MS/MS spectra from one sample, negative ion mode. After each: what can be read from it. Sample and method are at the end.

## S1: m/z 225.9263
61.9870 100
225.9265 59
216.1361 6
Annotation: Likely inorganic or metal-containing ion. RT = 13.9 min CE 30.

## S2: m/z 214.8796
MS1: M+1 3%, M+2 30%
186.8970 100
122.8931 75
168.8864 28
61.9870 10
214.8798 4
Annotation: Likely inorganic or metal-containing ion. RT = 13.9 min CE 30.

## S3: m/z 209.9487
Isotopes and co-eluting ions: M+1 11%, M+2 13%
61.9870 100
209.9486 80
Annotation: Likely inorganic or metal-containing ion. RT = 13.9 min CE 30.

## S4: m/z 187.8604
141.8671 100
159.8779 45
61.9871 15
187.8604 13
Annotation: Likely inorganic or metal-containing ion. RT = 13.9 min CE 30.

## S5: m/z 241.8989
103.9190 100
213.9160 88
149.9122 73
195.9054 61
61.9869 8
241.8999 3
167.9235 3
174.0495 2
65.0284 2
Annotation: Likely inorganic or metal-containing ion. RT = 13.9 min CE 30.

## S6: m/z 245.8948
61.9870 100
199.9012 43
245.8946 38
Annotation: Likely inorganic or metal-containing ion. RT = 13.9 min CE 30.

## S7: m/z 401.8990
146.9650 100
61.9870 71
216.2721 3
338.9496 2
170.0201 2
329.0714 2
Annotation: Likely inorganic or metal-containing ion. RT = 13.9 min CE 30.

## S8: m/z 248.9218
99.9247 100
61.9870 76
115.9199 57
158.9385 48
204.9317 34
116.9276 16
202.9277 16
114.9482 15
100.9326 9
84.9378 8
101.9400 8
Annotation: Likely inorganic or metal-containing ion. RT = 13.9 min CE 30.

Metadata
Organism or sample type: Arabidopsis thaliana
Mass spectrometer: Thermo Q Exactive HF hybrid Orbitrap
Sample: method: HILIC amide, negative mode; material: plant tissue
Study: Arabidopsis Nit1 knockout metabolomics
Accession: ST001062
